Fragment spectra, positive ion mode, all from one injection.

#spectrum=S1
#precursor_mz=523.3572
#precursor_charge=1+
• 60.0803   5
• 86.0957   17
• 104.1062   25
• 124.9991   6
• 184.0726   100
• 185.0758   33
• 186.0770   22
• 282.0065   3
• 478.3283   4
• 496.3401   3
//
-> Composition C26H53NO7P+; not identified further. What was isolated is the M+1 isotope of that ion. Estimated probability 0.98. RT 13.2 min.

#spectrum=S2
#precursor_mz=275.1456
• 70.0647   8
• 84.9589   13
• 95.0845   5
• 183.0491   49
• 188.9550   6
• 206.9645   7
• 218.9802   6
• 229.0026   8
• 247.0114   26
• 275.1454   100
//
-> Fragments with one fitting formula: 95.0845 C7H11+, 70.0647 C4H8N+. RT 8.6 min.

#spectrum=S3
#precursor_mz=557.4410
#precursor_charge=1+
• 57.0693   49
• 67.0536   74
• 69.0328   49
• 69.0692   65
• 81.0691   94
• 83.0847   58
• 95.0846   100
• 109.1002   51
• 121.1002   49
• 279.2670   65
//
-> Tentative composition C32H61O7+. Estimated probability 0.56. RT 14.2 min.
Peak assignments: 57.0693 C4H9+; 67.0536 C5H7+; 69.0328 C4H5O+; 69.0692 C5H9+; 81.0691 C6H9+; 83.0847 C6H11+; 95.0846 C7H11+; 109.1002 C8H13+; 121.1002 C9H13+; 279.2670 C19H35O+
Chance of each structure for C32H62O8 [M+H-H2O]+: bis[(2S)-2,3-dihydroxypropyl] hexacosanedioate, O=C(CCCCCCCCCCCCCCCCCCCCCCCCC(=O)OCC(O)CO)OCC(O)CO (15%); none of these (85%)

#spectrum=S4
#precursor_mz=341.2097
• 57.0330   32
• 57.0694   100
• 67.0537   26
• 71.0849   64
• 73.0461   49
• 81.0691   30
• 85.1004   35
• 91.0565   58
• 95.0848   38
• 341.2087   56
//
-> Fragments with one fitting formula: 95.0848 C7H11+, 85.1004 C6H13+, 81.0691 C6H9+, 71.0849 C5H11+, 67.0537 C5H7+, 57.0694 C4H9+, 57.0330 C3H5O+. RT 12.6 min.

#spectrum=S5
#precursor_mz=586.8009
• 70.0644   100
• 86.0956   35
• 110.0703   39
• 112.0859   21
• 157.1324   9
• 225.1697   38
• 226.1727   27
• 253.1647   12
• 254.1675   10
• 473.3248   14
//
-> Fragments with one fitting formula: 157.1324 C8H17N2O+, 112.0859 C5H10N3+, 110.0703 C5H8N3+, 86.0956 C5H12N+, 70.0644 C4H8N+. RT 12.1 min.

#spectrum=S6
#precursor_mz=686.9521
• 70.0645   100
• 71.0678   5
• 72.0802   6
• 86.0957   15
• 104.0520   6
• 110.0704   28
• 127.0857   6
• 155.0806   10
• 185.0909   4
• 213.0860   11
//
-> Fragments with one fitting formula: 155.0806 C7H11N2O2+, 127.0857 C6H11N2O+, 110.0704 C5H8N3+, 86.0957 C5H12N+, 72.0802 C4H10N+, 70.0645 C4H8N+. RT 12.0 min.

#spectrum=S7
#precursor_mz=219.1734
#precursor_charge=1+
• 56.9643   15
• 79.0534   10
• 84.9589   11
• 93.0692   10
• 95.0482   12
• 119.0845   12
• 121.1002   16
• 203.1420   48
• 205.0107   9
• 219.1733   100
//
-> [M+H-H2O]+ of C15H24O2, probably 3,5-Di-tert-butyl-4-hydroxybenzyl alcohol, CC(C)(C)c1cc(CO)cc(C(C)(C)C)c1O. Estimated probability 0.80. RT 11.0 min.
Peak assignments: 79.0534 C6H7+; 93.0692 C7H9+; 95.0482 C6H7O+; 119.0845 C9H11+; 121.1002 C9H13+; 203.1420 C14H19O+; 219.1733 precursor
Chance of each structure for C15H24O2 [M+H-H2O]+: 3,5-Di-tert-butyl-4-hydroxybenzyl alcohol, CC(C)(C)c1cc(CO)cc(C(C)(C)C)c1O (80%); none of these (20%)

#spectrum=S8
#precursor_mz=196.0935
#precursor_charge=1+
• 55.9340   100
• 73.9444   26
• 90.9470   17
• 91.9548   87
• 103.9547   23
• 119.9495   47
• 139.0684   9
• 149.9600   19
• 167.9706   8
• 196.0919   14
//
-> Tentative composition C8H15NNaO3+. This ion alone may not settle the call. Some main peaks are unassigned, so the spectrum may be mixed. RT 9.8 min.

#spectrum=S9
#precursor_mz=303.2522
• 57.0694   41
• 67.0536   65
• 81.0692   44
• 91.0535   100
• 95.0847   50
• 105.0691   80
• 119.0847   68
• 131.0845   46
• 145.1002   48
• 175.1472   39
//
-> Tentative composition C17H35O4+. This ion alone may not settle the call. Estimated probability 0.86. RT 13.2 min.
Peak assignments: 57.0694 C4H9+; 67.0536 C5H7+; 81.0692 C6H9+; 91.0535 C7H7+; 95.0847 C7H11+; 105.0691 C8H9+; 119.0847 C9H11+; 131.0845 C10H11+; 145.1002 C11H13+

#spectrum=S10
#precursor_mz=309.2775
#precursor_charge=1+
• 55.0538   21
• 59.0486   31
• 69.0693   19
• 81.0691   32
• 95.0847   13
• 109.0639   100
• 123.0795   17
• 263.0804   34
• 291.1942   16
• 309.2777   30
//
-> Ion C20H37O2+, likely [M+H]+ of C20H36O2; structure open. Estimated probability 0.70. RT 12.5 min.
Peak assignments: 55.0538 C4H7+; 59.0486 C3H7O+; 69.0693 C5H9+; 81.0691 C6H9+; 95.0847 C7H11+; 109.0639 C7H9O+; 123.0795 C8H11O+; 309.2777 precursor

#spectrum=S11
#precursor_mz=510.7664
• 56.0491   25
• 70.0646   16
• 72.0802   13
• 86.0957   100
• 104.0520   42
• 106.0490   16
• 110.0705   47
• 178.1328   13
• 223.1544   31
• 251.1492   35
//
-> Fragments with one fitting formula: 110.0705 C5H8N3+, 106.0490 C3H8NO3+, 86.0957 C5H12N+, 72.0802 C4H10N+, 70.0646 C4H8N+, 56.0491 C3H6N+. RT 11.0 min.

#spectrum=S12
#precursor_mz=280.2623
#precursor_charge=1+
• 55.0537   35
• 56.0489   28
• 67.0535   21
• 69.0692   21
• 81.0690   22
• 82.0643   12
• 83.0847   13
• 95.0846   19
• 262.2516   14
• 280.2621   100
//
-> A weak lead: SPB 18:2;O2, C18H35NO2, [M+H-H2O]+. Estimated probability 0.67. RT 12.4 min.
Peak assignments: 55.0537 C4H7+; 56.0489 C3H6N+; 67.0535 C5H7+; 69.0692 C5H9+; 81.0690 C6H9+; 82.0643 C5H8N+; 83.0847 C6H11+; 95.0846 C7H11+; 262.2516 C18H32N+; 280.2621 precursor

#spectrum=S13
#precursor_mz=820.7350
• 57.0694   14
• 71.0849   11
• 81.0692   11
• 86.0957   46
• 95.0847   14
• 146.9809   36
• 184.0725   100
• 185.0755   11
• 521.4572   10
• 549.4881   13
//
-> Fragments with one fitting formula: 95.0847 C7H11+, 86.0957 C5H12N+, 81.0692 C6H9+, 71.0849 C5H11+, 57.0694 C4H9+. RT 14.1 min.

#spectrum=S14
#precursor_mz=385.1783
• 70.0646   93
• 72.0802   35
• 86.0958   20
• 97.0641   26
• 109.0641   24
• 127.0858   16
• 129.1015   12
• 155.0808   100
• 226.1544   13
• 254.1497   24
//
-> Fragments with one fitting formula: 155.0808 C7H11N2O2+, 129.1015 C6H13N2O+, 127.0858 C6H11N2O+, 109.0641 C7H9O+, 97.0641 C6H9O+, 86.0958 C5H12N+, 72.0802 C4H10N+, 70.0646 C4H8N+. RT 8.9 min.

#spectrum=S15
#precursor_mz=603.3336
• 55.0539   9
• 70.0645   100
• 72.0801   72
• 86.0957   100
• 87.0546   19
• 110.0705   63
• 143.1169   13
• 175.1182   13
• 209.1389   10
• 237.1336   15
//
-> Tentative formulas, best first: C26H47N6O10+ (97% of fragment height). Fragments with one fitting formula: 143.1169 C7H15N2O+, 110.0705 C5H8N3+, 87.0546 C3H7N2O+, 86.0957 C5H12N+, 72.0801 C4H10N+, 70.0645 C4H8N+, 55.0539 C4H7+. RT 12.1 min.

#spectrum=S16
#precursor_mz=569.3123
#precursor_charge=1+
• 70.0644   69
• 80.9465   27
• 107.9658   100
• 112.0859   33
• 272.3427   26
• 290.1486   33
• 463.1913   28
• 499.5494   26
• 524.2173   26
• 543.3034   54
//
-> Fragments with one fitting formula: 112.0859 C5H10N3+, 70.0644 C4H8N+. RT 11.1 min.

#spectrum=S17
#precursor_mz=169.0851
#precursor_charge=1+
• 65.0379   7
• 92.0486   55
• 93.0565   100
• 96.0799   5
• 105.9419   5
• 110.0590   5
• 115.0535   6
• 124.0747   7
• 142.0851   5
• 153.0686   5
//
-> Fragments with one fitting formula: 124.0747 C7H10NO+, 110.0590 C6H8NO+, 96.0799 C6H10N+, 92.0486 C6H6N+, 65.0379 C5H5+. RT 9.8 min.

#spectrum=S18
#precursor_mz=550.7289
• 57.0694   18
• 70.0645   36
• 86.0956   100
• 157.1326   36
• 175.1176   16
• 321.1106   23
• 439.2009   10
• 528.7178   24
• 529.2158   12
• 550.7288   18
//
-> Fragments with one fitting formula: 157.1326 C8H17N2O+, 86.0956 C5H12N+, 70.0645 C4H8N+, 57.0694 C4H9+. RT 10.0 min.

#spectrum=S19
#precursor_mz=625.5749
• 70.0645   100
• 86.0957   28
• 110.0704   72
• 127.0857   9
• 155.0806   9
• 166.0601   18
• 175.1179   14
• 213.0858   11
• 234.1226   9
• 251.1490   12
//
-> Fragments with one fitting formula: 155.0806 C7H11N2O2+, 127.0857 C6H11N2O+, 110.0704 C5H8N3+, 86.0957 C5H12N+, 70.0645 C4H8N+. RT 12.0 min.

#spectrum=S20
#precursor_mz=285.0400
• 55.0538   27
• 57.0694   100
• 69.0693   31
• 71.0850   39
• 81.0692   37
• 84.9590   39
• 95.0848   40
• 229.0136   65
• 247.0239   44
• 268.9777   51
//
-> Fragments with one fitting formula: 81.0692 C6H9+, 71.0850 C5H11+, 69.0693 C5H9+, 57.0694 C4H9+, 55.0538 C4H7+. RT 11.9 min.

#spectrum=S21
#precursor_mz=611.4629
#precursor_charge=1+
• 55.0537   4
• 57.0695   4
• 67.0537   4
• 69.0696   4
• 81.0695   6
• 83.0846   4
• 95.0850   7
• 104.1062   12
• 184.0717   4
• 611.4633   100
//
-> Fragments with one fitting formula: 104.1062 C5H14NO+, 95.0850 C7H11+, 83.0846 C6H11+, 81.0695 C6H9+, 69.0696 C5H9+, 67.0537 C5H7+, 57.0695 C4H9+, 55.0537 C4H7+. RT 13.6 min.

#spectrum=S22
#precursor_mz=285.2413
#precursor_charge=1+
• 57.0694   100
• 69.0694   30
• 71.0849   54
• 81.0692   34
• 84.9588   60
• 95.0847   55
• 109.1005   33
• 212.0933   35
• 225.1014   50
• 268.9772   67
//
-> Fragments with one fitting formula: 109.1005 C8H13+, 95.0847 C7H11+, 81.0692 C6H9+, 71.0849 C5H11+, 69.0694 C5H9+, 57.0694 C4H9+. RT 11.8 min.

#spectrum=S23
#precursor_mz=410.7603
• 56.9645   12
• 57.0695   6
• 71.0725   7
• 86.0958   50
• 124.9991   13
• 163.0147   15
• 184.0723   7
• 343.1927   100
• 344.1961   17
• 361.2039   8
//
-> Fragments with one fitting formula: 86.0958 C5H12N+, 57.0695 C4H9+. RT 12.6 min.

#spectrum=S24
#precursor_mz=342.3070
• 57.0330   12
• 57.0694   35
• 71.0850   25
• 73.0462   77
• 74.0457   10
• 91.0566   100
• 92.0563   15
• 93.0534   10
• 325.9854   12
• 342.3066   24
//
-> Composition C21H41O3+; not identified further. What was isolated is the M+1 isotope of that ion. RT 10.0 min.

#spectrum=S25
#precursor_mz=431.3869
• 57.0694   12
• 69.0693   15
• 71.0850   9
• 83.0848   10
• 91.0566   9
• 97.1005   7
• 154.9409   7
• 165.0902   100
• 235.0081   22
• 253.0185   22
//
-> Tentatively alpha-Tocopherol, Cc1c(C)c2c(c(C)c1O)CCC(C)(CCCC(C)CCCC(C)CCCC(C)C)O2 or a related isomer (C29H50O2, [M+H]+). Estimated probability 0.51. RT 13.2 min.
Peak assignments: 57.0694 C4H9+; 69.0693 C5H9+; 71.0850 C5H11+; 83.0848 C6H11+; 97.1005 C7H13+; 165.0902 C10H13O2+
Chance of each structure for C29H50O2 [M+H]+: alpha-Tocopherol, Cc1c(C)c2c(c(C)c1O)CCC(C)(CCCC(C)CCCC(C)CCCC(C)C)O2 (14%); CCc1c(O)cc(C)c2c1CCC(C)(CCCC(C)CCCC(C)CCCC(C)C)O2 (12%); COc1cc2c(c(C)c1C)OC(C)(CCCC(C)CCCC(C)CCCC(C)C)CC2 (8%); Cc1c(C)c2c(c(C)c1O)CCC(C)(CCCC(C)CC(C)CCCCCC(C)C)O2 (8%); Cc1c(C)c2c(c(C)c1O)CC(CCCC(C)CCCC(C)CCCC(C)C)C(C)O2 (7%); none of these (51%)

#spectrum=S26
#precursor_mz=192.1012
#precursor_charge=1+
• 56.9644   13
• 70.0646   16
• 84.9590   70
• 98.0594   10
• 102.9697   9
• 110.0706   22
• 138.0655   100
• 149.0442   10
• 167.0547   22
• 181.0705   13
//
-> Tentative composition C11H14NO2+. This ion alone may not settle the call. Some main peaks are unassigned, so the spectrum may be mixed. RT 10.2 min.

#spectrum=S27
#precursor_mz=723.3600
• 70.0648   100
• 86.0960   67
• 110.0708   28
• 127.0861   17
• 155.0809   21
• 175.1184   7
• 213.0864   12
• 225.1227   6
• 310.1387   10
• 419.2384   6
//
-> Fragments with one fitting formula: 127.0861 C6H11N2O+, 110.0708 C5H8N3+, 86.0960 C5H12N+, 70.0648 C4H8N+. RT 12.1 min.

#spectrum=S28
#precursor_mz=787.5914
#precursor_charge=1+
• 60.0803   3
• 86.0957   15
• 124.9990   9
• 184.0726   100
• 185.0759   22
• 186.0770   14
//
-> Tentative composition C41H85N2NaO8P+. This ion alone may not settle the call. Estimated probability 0.58. RT 14.2 min.
Peak assignments: 86.0957 C5H12N+

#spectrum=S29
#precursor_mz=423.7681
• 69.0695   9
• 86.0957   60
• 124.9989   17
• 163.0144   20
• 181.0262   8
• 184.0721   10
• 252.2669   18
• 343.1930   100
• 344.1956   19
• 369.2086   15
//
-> Fragments with one fitting formula: 86.0957 C5H12N+, 69.0695 C5H9+. RT 13.2 min.

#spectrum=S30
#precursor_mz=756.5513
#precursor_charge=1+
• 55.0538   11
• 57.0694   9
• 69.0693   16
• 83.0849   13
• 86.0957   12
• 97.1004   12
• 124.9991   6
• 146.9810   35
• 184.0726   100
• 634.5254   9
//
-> Lipid PC 34:3 (C42H78NO8P, [M+H]+); chains and positions are not fixed. A better scan would help confirm this. Estimated probability 0.91. RT 14.7 min.
Peak assignments: 55.0538 C4H7+; 57.0694 C4H9+; 69.0693 C5H9+; 83.0849 C6H11+; 86.0957 C5H12N+; 97.1004 C7H13+; 124.9991 C2H6O4P+; 184.0726 C5H15NO4P+

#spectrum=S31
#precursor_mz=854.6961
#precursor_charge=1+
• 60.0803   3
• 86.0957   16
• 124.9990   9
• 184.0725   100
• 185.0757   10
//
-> Ion C50H97NO7P+, likely [M+H]+ of C50H96NO7P; structure open. Likely class: Glycerophospholipids. Estimated probability 0.86. RT 14.3 min.
Peak assignments: 86.0957 C5H12N+; 124.9990 C2H6O4P+; 184.0725 C5H15NO4P+

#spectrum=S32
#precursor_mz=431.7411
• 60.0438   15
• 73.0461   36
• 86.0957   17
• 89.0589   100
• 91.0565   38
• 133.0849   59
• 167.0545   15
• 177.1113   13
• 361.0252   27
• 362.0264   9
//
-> Fragments with one fitting formula: 133.0849 C6H13O3+, 89.0589 C4H9O2+, 86.0957 C5H12N+, 60.0438 C2H6NO+. RT 9.8 min.

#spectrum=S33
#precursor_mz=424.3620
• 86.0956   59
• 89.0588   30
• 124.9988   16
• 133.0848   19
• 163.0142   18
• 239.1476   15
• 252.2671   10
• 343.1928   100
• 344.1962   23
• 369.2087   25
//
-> Fragments with one fitting formula: 133.0848 C6H13O3+, 89.0588 C4H9O2+, 86.0956 C5H12N+. RT 13.1 min.

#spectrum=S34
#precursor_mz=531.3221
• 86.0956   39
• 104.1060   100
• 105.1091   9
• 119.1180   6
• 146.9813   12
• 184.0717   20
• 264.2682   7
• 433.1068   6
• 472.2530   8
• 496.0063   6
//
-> A weak lead: LPC 17:1, C25H50NO7P, [M+Na]+. What was isolated is the M+1 isotope of that ion. Estimated probability 0.50. RT 13.1 min.

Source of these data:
Organism: Homo sapiens
Instrument: Orbitrap Fusion Lumos
Study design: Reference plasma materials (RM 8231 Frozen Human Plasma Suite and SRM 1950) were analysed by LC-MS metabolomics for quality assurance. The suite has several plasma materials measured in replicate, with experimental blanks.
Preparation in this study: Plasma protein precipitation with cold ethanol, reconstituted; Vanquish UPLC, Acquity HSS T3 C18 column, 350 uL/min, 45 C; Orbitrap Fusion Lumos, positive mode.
Extract: cold ethanol protein precipitation
Group: suite 3 material B
Method: C18 HSS T3, positive mode
Material: plasma (NIST RM 8231 suite)
Title: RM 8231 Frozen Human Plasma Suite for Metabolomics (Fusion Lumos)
